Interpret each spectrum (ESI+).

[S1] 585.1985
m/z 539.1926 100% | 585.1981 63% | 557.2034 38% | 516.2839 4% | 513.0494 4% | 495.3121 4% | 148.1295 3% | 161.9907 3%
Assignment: Tentative formulas, best first: C30H33O12+ 0.25. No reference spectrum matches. Retention 5.6 min.

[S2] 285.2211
m/z 285.2214 100% "C20H29O+ (precursor)" | 267.2102 32% | 129.0701 26% "C10H9+ loss of C10H20O" | 183.1177 20% "C14H15+ loss of C6H14O" | 131.0857 19% "C10H11+ loss of C10H18O" | 157.1016 17% "C12H13+ loss of C8H16O" | 201.1280 16% "C14H17O+ loss of C6H12" | 145.1011 15% "C11H13+ loss of C9H16O" | 171.1172 15% "C13H15+ loss of C7H14O" | 169.1010 12% "C13H13+ loss of C7H16O" | 241.1941 11% | 141.0695 9% "C11H9+ loss of C9H20O" | 201.1646 9% "C15H21+ loss of C5H8O" | 187.1480 9% "C14H19+ loss of C6H10O" | 187.1115 8% "C13H15O+ loss of C7H14" | 159.0815 8% "C11H11O+ loss of C9H18" | 211.1490 8% "C16H19+ loss of C4H10O" | 197.1330 7% "C15H17+ loss of C5H12O" | 173.0960 7% "C12H13O+ loss of C8H16" | 213.8879 6% | 232.8484 6% | 259.3141 6% | 152.1133 6% | 154.9756 5% | 180.0865 5%
Assignment: Ion formula C20H29O+; adduct and structure open. Retention 6.5 min.

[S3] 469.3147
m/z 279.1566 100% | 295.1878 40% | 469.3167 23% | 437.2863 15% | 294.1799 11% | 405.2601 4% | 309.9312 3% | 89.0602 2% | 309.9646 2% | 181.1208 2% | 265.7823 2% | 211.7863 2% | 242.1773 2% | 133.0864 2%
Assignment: Tentative formulas, best first: C24H46NaO7+ 0.08. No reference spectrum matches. Retention 7.3 min.

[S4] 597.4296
m/z 325.2112 100% | 121.1014 89% "C9H13+" | 119.0857 61% "C9H11+" | 145.1013 42% "C11H13+" | 107.0859 41% "C8H11+" | 131.0856 36% "C10H11+" | 133.1013 34% "C10H13+" | 105.0702 33% "C8H9+" | 93.0705 32% "C7H9+" | 135.1172 31% "C10H15+" | 157.1012 25% "C12H13+" | 95.0861 24% "C7H11+" | 90.9772 23% | 81.0705 21% "C6H9+" | 143.0855 21% "C11H11+" | 109.1016 20% "C8H13+" | 159.1168 20% "C12H15+" | 183.1169 20% "C14H15+" | 171.1175 18% "C13H15+" | 173.1326 17% "C13H17+" | 169.1016 16% "C13H13+" | 209.1327 16% "C16H17+" | 187.1487 16% "C14H19+" | 91.0548 15% "C7H7+" | 195.1170 14% "C15H15+" | 147.1173 13% "C11H15+" | 207.1167 12% "C16H15+" | 197.1324 12% "C15H17+"
Assignment: Ion formula probably C41H57O3+. Retention 8.6 min.

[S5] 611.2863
m/z 611.2866 100% "C35H39N4O6+ (precursor)" | 537.2498 40% "C32H33N4O4+ loss of C3H6O2" | 564.2373 26% "C33H32N4O5+•" | 463.2120 18% "C28H31O6+ loss of C7H8N4" | 200.9530 16% | 491.2054 14% "C27H29N3O6+•" | 579.2649 8% | 202.9564 7% | 490.2382 6% "C33H32NO3+ loss of C2H7N3O3" | 309.9706 5% | 135.0037 5% "C2H3N2O5+" | 405.3144 5% | 356.0725 5% | 355.0682 5% "C16H11N4O6+" | 75.0448 4% "C3H7O2+"
Assignment: Likely formula C35H38N4O6 ([M+H]+, ion C35H39N4O6+). Retention 10.2 min.
Candidates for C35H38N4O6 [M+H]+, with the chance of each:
- CCC1c2cc3[nH]c4c(c3C)C(=O)C(C(=O)OC)c4c3nc(cc4[nH]c(cc(n2)C1C)c(C(C)=O)c4C)C(C)C3CCC(=O)O: 0.41
- CCc1c(C=O)c2[nH]c1=Cc1[nH]c3c(c1C)C(=O)C(C(=O)OC)C3=C1NC(=Cc3[nH]c(c(C)c3C)C=2)C(C)C1CCC(=O)OC: 0.07
- CCc1c(C)c2[nH]c1=Cc1[nH]c3c(c1C)C(=O)C(C(=O)OC)C3=C1NC(=Cc3[nH]c(c(C=O)c3C)C=2)C(C)C1CCC(=O)OC: 0.04
- CCc1c2[nH]c(c1C)C=C1NC(=C3c4[nH]c(c(C)c4C(=O)C3C(=O)OC)C=c3[nH]c(c(C=O)c3CC)=C2)C(CCC(=O)O)C1C: 0.04
- not listed: 0.44

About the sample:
Organism: Stachytarpheta cayennensis
Acquired on: Q Exactive
Extract: methanol-water (4:1)
Latitude and longitude as deposited: 21.65 N, 158.07 W
Method: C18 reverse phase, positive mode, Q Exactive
Material: plant
Study: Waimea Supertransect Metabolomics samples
